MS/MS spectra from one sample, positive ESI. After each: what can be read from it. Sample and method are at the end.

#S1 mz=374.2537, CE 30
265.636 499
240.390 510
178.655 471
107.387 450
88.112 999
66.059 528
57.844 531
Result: Tentative composition C19H36NO6+. A better scan would help confirm this. Some main peaks are unassigned, so the spectrum may be mixed. The spectrum may be mixed. Retention time: 16.1 min.

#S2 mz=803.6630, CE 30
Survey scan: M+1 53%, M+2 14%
184.073 999 C5H15NO4P+
86.096 28
Result: Tentative composition C45H92N2O7P+. Confidence 0.72. Retention time: 16.1 min.

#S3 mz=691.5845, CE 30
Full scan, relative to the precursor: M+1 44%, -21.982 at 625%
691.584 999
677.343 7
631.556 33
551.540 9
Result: Tentative composition C41H80NaO6+. Another ion of the same compound would help confirm this. Retention time: 16.1 min.

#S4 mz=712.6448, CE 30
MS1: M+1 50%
705.020 188
352.104 155
339.290 440
275.082 199
173.080 387 C8H13O4+
171.976 224
113.059 999 C6H9O2+
Result: Tentative composition C43H86NO6+. Retention time: 16.1 min.

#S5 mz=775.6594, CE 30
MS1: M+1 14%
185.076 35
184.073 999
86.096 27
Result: Likely the lipid SM 39:1;O2 (C44H89N2O6P, [M+H]+). The selected precursor is its M+2 isotope peak. Confidence 0.73. Retention time: 16.1 min.

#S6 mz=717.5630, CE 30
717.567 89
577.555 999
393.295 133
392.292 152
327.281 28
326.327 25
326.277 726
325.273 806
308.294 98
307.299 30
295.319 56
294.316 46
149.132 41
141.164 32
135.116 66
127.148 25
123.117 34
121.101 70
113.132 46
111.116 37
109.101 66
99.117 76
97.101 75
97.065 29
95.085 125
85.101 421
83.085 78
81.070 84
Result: Tentative composition C40H79NO7P+. Retention time: 16.1 min.

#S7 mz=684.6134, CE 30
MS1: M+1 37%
173.081 308 C8H13O4+
161.036 102
121.100 128 C9H13+
113.059 999 C6H9O2+
85.065 121 C5H9O+
Result: Tentative composition C41H82NO6+. Retention time: 16.1 min.

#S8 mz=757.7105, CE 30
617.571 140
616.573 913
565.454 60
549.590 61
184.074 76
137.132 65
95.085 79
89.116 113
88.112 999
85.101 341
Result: Low-mass fragments fit 137.132 C10H17+, 95.085 C7H11+, 88.112 C5H14N+, 85.101 C6H13+. Formula: undetermined. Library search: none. The spectrum may be mixed. Retention time: 16.1 min.

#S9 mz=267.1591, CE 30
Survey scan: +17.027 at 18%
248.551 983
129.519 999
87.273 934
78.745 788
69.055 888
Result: Tentative composition C15H23O4+. A better scan would help confirm this. Some main peaks are unassigned, so the spectrum may be mixed. Retention time: 16.1 min.

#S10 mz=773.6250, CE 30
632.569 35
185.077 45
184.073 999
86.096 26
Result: [M+H]+ of PC O-36:2, C44H86NO7P. The selected precursor is its M+1 isotope peak. Confidence 0.92. The spectrum may be mixed. Retention time: 16.1 min.

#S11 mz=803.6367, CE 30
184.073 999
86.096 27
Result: Likely the lipid PC 37:1 (C45H88NO8P, [M+H]+). The selected precursor is its M+1 isotope peak. Confidence 0.83. The spectrum may be mixed. Retention time: 16.1 min.

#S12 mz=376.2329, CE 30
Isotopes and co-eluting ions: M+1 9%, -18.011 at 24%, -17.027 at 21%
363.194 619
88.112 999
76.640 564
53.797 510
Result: Tentative composition C18H34NO7+. A better scan would help confirm this. Some main peaks are unassigned, so the spectrum may be mixed. Retention time: 16.1 min.

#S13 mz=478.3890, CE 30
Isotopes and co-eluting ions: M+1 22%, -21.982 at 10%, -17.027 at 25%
367.383 111
163.256 123
103.271 115
88.112 999 C5H14N+
59.060 211
Result: Tentative composition C29H52NO4+. Class: Steroids and steroid derivatives. Confidence 0.58. Retention time: 16.1 min.

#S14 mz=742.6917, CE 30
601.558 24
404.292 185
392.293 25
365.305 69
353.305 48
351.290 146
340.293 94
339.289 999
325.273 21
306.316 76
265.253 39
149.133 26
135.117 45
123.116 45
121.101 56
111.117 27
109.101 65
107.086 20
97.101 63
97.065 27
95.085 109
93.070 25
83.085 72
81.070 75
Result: Ranked ion formulas (unconfirmed): C45H92NO6+ 0.85. Top candidate: [M+NH4]+ of C45H88O6. Under C45H92NO6+: fragment formulas: 365.305 C23H41O3+, 353.305 C22H41O3+, 351.290 C22H39O3+, 339.289 C21H39O3+, 306.316 C21H40N+, 135.117 C10H15+, 123.116 C9H15+, 121.101 C9H13+, 109.101 C8H13+, 97.101 C7H13+, 95.085 C7H11+, 83.085 C6H11+, 81.070 C6H9+. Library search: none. The spectrum may be mixed. Retention time: 16.1 min.

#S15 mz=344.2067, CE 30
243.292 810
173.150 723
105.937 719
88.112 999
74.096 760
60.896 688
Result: Tentative composition C17H30NO6+. Another ion of the same compound would help confirm this. Some main peaks are unassigned, so the spectrum may be mixed. The spectrum may be mixed. Retention time: 16.1 min.

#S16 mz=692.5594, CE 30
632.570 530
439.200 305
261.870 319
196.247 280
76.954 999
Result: Likely inorganic or metal-containing ion. Confidence 0.65. The spectrum may be mixed. Retention time: 16.1 min.

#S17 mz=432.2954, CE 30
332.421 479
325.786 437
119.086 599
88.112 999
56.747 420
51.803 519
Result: Tentative composition C22H42NO7+. A better scan would help confirm this. Some main peaks are unassigned, so the spectrum may be mixed. The spectrum may be mixed. Retention time: 16.1 min.

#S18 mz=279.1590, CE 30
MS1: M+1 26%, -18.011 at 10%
274.172 56
149.023 999 C8H5O3+
104.223 56
57.220 58
Result: Ion C16H23O4+, likely [M+H]+ of C16H22O4; structure open. Class: Benzene and substituted derivatives. A better scan would help confirm this. Confidence 0.71. Retention time: 16.1 min.
Chance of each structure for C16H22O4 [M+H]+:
Dibutyl phthalate, CCCCOC(=O)c1ccccc1C(=O)OCCCC: 30%
Octyl hydrogen phthalate, CCCCCCCCOC(=O)c1ccccc1C(=O)O: 4%
Diisobutyl phthalate, CC(C)COC(=O)c1ccccc1C(=O)OCC(C)C: 4%
other: 62%

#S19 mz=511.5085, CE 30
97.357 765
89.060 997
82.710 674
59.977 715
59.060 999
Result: Tentative composition C33H67O3+. A better scan would help confirm this. Some main peaks are unassigned, so the spectrum may be mixed. The spectrum may be mixed. Retention time: 16.1 min.

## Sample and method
MS platform: Thermo Orbitrap ID-X Tribrid
Sample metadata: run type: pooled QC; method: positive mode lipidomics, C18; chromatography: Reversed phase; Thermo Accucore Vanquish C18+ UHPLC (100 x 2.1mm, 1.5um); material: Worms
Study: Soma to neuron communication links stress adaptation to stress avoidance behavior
